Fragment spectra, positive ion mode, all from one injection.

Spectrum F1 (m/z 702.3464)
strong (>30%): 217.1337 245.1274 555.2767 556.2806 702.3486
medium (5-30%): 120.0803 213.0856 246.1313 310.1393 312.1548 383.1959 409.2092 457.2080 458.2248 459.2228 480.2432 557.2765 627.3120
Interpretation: Neutral losses: C2H5NO2 to 627.3120. Small ions: 120.0803 C8H10N+. Retention 233 s.

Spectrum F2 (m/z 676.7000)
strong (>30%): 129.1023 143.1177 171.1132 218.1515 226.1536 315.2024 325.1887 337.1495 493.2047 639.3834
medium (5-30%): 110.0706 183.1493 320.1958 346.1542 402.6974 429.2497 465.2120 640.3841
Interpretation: Small ions: 171.1132 C8H15N2O2+, 143.1177 C7H15N2O+, 129.1023 C6H13N2O+, 110.0706 C5H8N3+. Retention 234 s.

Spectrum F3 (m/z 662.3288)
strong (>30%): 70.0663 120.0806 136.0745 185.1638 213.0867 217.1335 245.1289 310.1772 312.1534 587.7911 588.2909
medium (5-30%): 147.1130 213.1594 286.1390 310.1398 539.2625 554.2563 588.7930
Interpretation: Small ions: 147.1130 C6H15N2O2+, 120.0806 C8H10N+. Retention 234 s.

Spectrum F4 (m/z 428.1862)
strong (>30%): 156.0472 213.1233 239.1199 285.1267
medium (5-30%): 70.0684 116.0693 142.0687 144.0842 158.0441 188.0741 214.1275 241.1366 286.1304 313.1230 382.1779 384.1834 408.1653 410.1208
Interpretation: Formula candidates: C19H30N3O6S+ (score 0.18, explains 72%). Retention 256 s.

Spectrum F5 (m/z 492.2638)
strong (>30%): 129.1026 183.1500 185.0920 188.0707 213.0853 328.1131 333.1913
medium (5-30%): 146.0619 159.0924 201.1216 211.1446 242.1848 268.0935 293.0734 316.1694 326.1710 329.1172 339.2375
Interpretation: Small ions: 129.1026 C6H13N2O+. Retention 257 s.

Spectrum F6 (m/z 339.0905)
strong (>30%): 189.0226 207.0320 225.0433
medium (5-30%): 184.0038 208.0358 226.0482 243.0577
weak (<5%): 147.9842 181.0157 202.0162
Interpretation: Reads as siloxane background ion. Estimated probability 0.95. Retention 261 s.

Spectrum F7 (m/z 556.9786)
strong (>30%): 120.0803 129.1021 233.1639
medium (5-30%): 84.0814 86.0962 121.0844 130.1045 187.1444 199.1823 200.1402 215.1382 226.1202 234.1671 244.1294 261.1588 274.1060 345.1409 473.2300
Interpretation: Small ions: 129.1021 C6H13N2O+, 120.0803 C8H10N+, 86.0962 C5H12N+, 84.0814 C5H10N+. Retention 262 s.

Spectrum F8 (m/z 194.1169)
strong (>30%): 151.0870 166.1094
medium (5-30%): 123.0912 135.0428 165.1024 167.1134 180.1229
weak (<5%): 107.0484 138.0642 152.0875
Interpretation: Neutral losses: C3H9N to 135.0428. Small ions: 165.1024 C9H13N2O+, 151.0870 C8H11N2O+, 123.0912 C7H11N2+. Retention 289 s.

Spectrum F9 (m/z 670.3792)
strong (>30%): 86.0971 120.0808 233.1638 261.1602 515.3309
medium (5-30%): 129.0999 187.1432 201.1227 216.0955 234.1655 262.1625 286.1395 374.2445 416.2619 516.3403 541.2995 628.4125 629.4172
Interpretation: Small ions: 120.0808 C8H10N+, 86.0971 C5H12N+. Retention 305 s.

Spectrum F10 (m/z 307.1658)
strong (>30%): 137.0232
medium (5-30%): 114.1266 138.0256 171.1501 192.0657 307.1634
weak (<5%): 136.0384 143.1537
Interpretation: Formula candidates: C16H23N2O4+ (score 0.39, explains 51%). Retention 348 s.

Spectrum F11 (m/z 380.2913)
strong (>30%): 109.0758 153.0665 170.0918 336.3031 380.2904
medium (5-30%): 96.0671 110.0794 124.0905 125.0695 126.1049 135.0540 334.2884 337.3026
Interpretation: Small ions: 170.0918 C7H12N3O2+, 109.0758 C6H9N2+. Retention 371 s.

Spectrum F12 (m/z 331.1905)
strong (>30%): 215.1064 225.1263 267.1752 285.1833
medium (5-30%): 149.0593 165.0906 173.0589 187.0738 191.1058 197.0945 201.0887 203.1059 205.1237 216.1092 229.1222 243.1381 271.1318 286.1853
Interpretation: Neutral losses: CH2O2 + H2O to 267.1752. [M+H]+ of C20H26O4; best candidate, uncertain: Carnosol, CC(C)c1cc2c(c(O)c1O)C13CCCC(C)(C)C1CC2OC3=O. Estimated probability 0.63. Retention 397 s.
Candidates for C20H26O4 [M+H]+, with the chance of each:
- Carnosol, CC(C)c1cc2c(c(O)c1O)C13CCCC(C)(C)C1CC2OC3=O 63%
- CC(C)c1cc2c(c(O)c1O)C1C3CCC(C)(C)C1CC2OC3=O 5%
- CC(C)c1cc(O)c2c(c1O)C1CC3C(C)(C)CCCC23C(=O)O1 4%
- CC(C)C1=CC(=O)C2=C(CCC3C(C)(C)CCCC23C(=O)O)C1=O 3%
- not listed 25%

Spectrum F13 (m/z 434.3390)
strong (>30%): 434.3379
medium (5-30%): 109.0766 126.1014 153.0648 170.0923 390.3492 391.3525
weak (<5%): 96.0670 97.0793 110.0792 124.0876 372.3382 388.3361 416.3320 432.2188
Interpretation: Neutral losses: CO2 to 390.3492. Small ions: 170.0923 C7H12N3O2+, 109.0766 C6H9N2+. Formula candidates: C25H44N3O3+ (score 0.83, explains 48%). If right, neutral C25H43N3O3, [M+H]+. Retention 419 s.

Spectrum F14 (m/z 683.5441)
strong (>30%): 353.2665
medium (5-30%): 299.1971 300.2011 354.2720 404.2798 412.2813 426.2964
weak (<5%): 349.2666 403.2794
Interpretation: Best ion formula, uncertain: C38H76NaO8+. Estimated probability 0.82. Retention 501 s.

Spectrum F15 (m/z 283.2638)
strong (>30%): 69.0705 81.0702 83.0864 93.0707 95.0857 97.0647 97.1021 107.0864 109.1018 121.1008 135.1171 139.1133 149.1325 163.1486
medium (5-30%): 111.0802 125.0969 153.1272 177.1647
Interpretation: Assigned ions: 149.1325 C11H17+, 135.1171 C10H15+, 121.1008 C9H13+, 107.0864 C8H11+, 95.0857 C7H11+, 93.0707 C7H9+. Likely formula C18H34O2 ([M+H]+, ion C18H35O2+). Likely class: Fatty Acyls. Estimated probability 0.85. Retention 541 s.

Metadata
Source given for the study: food metagenome
Mass spectrometer: maXis
Method: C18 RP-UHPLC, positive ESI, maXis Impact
Strain: Empire brand, raised without antibiotics
Extract: ethanol-water (19:1)
Material: ground meat
Data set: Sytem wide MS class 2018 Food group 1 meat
